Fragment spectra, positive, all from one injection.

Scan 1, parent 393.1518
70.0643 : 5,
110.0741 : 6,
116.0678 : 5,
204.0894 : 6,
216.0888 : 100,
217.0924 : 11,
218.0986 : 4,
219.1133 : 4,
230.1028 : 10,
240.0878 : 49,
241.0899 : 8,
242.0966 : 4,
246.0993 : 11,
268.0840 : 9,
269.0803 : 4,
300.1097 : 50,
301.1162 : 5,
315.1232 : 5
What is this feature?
[M+H]+ of C16H20N6O6; best candidate, uncertain: COC(=O)NC(C(=O)OC)C(O)Cc1c(C)nc2n(C)c3nc[nH]c3c(=O)n12. Class: Carboxylic acids and derivatives. Retention time: 170 s.
Structure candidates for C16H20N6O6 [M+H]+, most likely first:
  COC(=O)NC(C(=O)OC)C(O)Cc1c(C)nc2n(C)c3nc[nH]c3c(=O)n12: 63%
  COC(=O)NC(CC(O)c1c(C)nc2n(C)c3nc[nH]c3c(=O)n12)C(=O)OC (in silico): 3%
  something else: 34%
Peaks:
  301.1162 = C11H17N4O6+ (loss of C5H4N2)
  300.1097 = C14H14N5O3+ (loss of C2H7NO3)
  268.0840 = C13H10N5O2+
  246.0993 = C11H12N5O2+
  230.1028 = C10H16NO5+
  219.1133 = C12H15N2O2+
  216.0888 = C10H10N5O+
  204.0894 = C9H10N5O+

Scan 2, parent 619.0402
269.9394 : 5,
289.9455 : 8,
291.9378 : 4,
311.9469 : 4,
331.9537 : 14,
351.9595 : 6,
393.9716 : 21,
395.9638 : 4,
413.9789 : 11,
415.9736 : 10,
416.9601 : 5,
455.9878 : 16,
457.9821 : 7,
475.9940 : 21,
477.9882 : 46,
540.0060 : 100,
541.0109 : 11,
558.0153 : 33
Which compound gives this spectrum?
Likely inorganic or metal-containing ion. Retention time: 224 s.

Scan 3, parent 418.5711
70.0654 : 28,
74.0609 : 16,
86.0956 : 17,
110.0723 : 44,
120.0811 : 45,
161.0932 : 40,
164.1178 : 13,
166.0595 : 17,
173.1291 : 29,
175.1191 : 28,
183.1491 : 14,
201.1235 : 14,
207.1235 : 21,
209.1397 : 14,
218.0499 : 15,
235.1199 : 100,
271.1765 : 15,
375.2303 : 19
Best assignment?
Small ions: 173.1291 C8H17N2O2+, 120.0811 C8H10N+, 70.0654 C4H8N+. Retention time: 209 s.

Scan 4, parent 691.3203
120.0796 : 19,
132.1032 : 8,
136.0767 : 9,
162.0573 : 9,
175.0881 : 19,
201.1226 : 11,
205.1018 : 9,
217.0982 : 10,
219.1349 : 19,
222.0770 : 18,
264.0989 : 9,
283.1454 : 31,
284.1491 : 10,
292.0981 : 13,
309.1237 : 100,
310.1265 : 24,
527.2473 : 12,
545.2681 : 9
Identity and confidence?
Best ion formula, uncertain: C33H47N4O12+. Retention time: 189 s.
Peaks:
  545.2681 = C32H37N2O6+
  527.2473 = C24H37N3O10+•
  309.1237 = C18H17N2O3+
  292.0981 = C18H14NO3+
  283.1454 = C17H19N2O2+
  264.0989 = C12H14N3O4+
  222.0770 = C11H12NO4+
  219.1349 = C9H19N2O4+
  217.0982 = C12H13N2O2+
  205.1018 = C16H13+
  136.0767 = C8H10NO+
  132.1032 = C6H14NO2+

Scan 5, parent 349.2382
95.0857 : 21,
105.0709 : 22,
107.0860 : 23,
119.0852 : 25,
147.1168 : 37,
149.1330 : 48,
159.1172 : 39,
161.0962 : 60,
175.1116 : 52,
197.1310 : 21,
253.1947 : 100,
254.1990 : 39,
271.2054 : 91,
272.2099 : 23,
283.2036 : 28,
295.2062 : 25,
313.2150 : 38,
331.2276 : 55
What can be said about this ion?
[M+H]+ of C21H32O4; best candidate, uncertain: Alfadolone, CC12CC(=O)C3C(CCC4CC(O)CCC43C)C1CCC2C(=O)CO. Class: Steroids and steroid derivatives. Retention time: 227 s.
Structure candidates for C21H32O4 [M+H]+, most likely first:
  Alfadolone, CC12CC(=O)C3C(CCC4CC(O)CCC43C)C1CCC2C(=O)CO: 52%
  CC(=O)C1(O)CCC2C3CCC4CC(O)CCC4(C)C3C(=O)CC21C: 19%
  CC12CCC3C(CCC4=CC(=O)CC(O)C43C)C1CCC2C(O)CO: 5%
  CC(=O)C1CCC2C3CCC4CC(O)C(O)CC4(C)C3C(=O)CC12C: 3%
  something else: 21%
Peaks:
  331.2276 = C21H31O3+ (loss of H2O)
  295.2062 = C21H27O+ (loss of 3 H2O)
  271.2054 = C19H27O+ (loss of C2H6O3)
  253.1947 = C19H25+ (loss of C2H8O4)
  175.1116 = C12H15O+
  161.0962 = C11H13O+
  159.1172 = C12H15+
  149.1330 = C11H17+
  147.1168 = C11H15+
  119.0852 = C9H11+
  107.0860 = C8H11+
  105.0709 = C8H9+
  95.0857 = C7H11+

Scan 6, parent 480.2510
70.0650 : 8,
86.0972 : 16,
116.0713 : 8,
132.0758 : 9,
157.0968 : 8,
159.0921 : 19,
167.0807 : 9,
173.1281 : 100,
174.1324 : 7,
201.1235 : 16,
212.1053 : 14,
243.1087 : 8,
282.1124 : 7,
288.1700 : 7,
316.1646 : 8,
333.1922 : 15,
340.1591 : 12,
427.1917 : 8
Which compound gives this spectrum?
Small ions: 159.0921 C10H11N2+, 116.0713 C5H10NO2+, 86.0972 C5H12N+, 70.0650 C4H8N+. Retention time: 174 s.

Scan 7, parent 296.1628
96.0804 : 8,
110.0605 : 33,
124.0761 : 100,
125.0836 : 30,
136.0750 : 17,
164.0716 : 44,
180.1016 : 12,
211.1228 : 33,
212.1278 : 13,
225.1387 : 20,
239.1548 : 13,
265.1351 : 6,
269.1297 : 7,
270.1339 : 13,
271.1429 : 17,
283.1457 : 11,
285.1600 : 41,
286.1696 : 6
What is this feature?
Small ions: 124.0761 C7H10NO+, 110.0605 C6H8NO+, 96.0804 C6H10N+. Retention time: 248 s.

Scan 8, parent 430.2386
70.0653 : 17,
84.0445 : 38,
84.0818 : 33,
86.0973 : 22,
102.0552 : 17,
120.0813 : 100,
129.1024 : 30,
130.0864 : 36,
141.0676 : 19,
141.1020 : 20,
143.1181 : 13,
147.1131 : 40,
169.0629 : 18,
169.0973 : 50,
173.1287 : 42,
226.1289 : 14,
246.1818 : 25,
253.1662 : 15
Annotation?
Small ions: 173.1287 C8H17N2O2+, 147.1131 C6H15N2O2+, 143.1181 C7H15N2O+, 130.0864 C6H12NO2+, 129.1024 C6H13N2O+, 120.0813 C8H10N+, 102.0552 C4H8NO2+, 86.0973 C5H12N+, 84.0445 C4H6NO+, 70.0653 C4H8N+. Retention time: 180 s.

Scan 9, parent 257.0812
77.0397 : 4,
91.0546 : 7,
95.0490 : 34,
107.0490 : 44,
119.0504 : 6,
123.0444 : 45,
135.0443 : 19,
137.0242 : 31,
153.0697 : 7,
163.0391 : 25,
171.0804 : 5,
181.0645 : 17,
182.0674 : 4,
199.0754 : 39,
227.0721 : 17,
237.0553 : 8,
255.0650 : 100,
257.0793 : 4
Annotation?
[M+H]+ of C15H12O4, probably Dihydrodaidzein, O=C1c2ccc(O)cc2OCC1c1ccc(O)cc1. Retention time: 234 s.
Structure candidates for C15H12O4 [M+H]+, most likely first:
  Dihydrodaidzein, O=C1c2ccc(O)cc2OCC1c1ccc(O)cc1: 78%
  isoliquiritigenin, O=C(C=Cc1ccc(O)cc1)c1ccc(O)cc1O: 4%
  5-hydroxy-3-(4-hydroxyphenyl)-2,3-dihydrochromen-4-one, O=C1c2c(O)cccc2OCC1c1ccc(O)cc1: 3%
  something else: 15%
Peaks:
  257.0793 = C15H13O4+ precursor
  199.0754 = C13H11O2+ (loss of C2H2O2)
  181.0645 = C13H9O+ (loss of C2H4O3)
  171.0804 = C12H11O+ (loss of C3H2O3)
  163.0391 = C9H7O3+ (piece *C1COc2cc(O)ccc2C1=O)
  153.0697 = C12H9+
  137.0242 = C7H5O3+
  135.0443 = C8H7O2+
  123.0444 = C7H7O2+
  119.0504 = C8H7O+
  107.0490 = C7H7O+
  95.0490 = C6H7O+ (piece *c1ccc(O)cc1)
  91.0546 = C7H7+ benzyl/tropylium
  77.0397 = C6H5+ phenyl

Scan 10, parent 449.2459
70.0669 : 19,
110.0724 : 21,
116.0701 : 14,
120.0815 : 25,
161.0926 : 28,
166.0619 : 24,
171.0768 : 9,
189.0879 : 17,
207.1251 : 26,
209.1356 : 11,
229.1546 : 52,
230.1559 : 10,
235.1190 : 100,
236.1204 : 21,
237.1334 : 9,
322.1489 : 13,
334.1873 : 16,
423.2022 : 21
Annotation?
Reads as magnesium adduct ion (MgC17H37N4O8+). Retention time: 213 s.

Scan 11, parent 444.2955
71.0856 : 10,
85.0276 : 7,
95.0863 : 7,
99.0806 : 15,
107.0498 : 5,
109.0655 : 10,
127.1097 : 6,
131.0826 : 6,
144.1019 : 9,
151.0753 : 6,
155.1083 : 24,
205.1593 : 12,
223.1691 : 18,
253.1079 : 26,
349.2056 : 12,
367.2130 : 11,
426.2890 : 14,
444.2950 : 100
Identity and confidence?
Best ion formula, uncertain: C23H42NO7+. Retention time: 249 s.

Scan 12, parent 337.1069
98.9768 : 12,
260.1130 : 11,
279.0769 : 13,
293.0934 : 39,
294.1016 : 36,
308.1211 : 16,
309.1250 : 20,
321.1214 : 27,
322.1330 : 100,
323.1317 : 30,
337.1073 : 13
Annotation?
Likely metal adduct ion. Retention time: 256 s.

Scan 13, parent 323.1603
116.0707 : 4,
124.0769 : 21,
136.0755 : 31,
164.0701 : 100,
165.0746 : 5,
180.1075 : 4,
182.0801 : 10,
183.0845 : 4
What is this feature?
Ion formula C16H23N2O5+; adduct and structure open. A better scan would help confirm this. Retention time: 192 s.
Peaks:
  164.0701 = C9H10NO2+
  136.0755 = C8H10NO+
  124.0769 = C7H10NO+
  116.0707 = C5H10NO2+

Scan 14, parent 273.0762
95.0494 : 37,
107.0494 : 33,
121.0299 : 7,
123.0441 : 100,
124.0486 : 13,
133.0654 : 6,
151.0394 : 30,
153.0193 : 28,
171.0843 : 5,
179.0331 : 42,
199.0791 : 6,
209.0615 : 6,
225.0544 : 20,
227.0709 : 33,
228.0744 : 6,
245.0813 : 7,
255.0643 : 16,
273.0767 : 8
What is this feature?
[M+H]+ of C15H12O5; best candidate, uncertain: BIDD:ER0071, O=C1c2c(O)cc(O)cc2OCC1c1ccc(O)cc1. Retention time: 254 s.
Structure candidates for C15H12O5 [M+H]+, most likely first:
  BIDD:ER0071, O=C1c2c(O)cc(O)cc2OCC1c1ccc(O)cc1: 52%
  6-Hydroxydihydrodaidzein, O=C1c2cc(O)c(O)cc2OCC1c1ccc(O)cc1: 18%
  8-Hydroxydihydrodaidzein, O=C1c2ccc(O)c(O)c2OCC1c1ccc(O)cc1: 5%
  7,8-dihydroxy-3-(4-hydroxyphenyl)-3,4-dihydrochromen-2-one, O=C1Oc2c(ccc(O)c2O)CC1c1ccc(O)cc1: 4%
  something else: 21%
Peaks:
  273.0767 = C15H13O5+ precursor
  245.0813 = C14H13O4+ (loss of CO)
  227.0709 = C14H11O3+ (loss of CH2O2)
  225.0544 = C14H9O3+ (loss of CH4O2)
  153.0193 = C7H5O4+
  151.0394 = C8H7O3+
  133.0654 = C9H9O+
  123.0441 = C7H7O2+
  107.0494 = C7H7O+
  95.0494 = C6H7O+

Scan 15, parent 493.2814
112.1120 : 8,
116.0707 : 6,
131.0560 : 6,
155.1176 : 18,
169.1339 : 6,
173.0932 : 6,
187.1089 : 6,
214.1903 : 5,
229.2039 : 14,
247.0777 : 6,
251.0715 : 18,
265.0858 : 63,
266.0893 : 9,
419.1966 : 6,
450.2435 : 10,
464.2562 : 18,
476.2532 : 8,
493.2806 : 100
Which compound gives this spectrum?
Tentatively O=C1CC2NCCCNCCCCN(CCCN1)C(=O)C1c3c(cccc32)OC1c1ccc(O)cc1 or a related isomer (C28H36N4O4, [M+H]+). Retention time: 181 s.
Structure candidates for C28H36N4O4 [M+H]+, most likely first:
  O=C1C2c3cc(ccc3OC2c2ccc(O)cc2)C2CC(O)=NCCCN1CCCCNCCCN2: 27%
  O=C1CC2NCCCNCCCCN(CCCN1)C(=O)C=Cc1ccc(O)c(c1)Oc1ccc2cc1: 15%
  O=C1CC2NCCCNCCCCN(CCCN1)C(=O)C1c3c(cccc32)OC1c1ccc(O)cc1: 14%
  something else: 44%
Peaks:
  493.2806 = C28H37N4O4+ precursor
  464.2562 = C27H34N3O4+ (loss of CH3N)
  419.1966 = C25H27N2O4+ (loss of C3H10N2)
  265.0858 = C17H13O3+
  251.0715 = C16H11O3+
  187.1089 = C8H15N2O3+
  173.0932 = C7H13N2O3+
  169.1339 = C9H17N2O+
  155.1176 = C8H15N2O+
  116.0707 = C5H10NO2+
  112.1120 = C7H14N+

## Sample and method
Sample origin: Acinonyx jubatus
Instrument: maXis
Preparation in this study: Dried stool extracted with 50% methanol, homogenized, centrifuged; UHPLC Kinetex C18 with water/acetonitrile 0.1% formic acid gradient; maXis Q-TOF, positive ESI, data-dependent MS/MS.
Treatment: Special Beef diet
Health: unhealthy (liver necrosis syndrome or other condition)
Material: feces
Data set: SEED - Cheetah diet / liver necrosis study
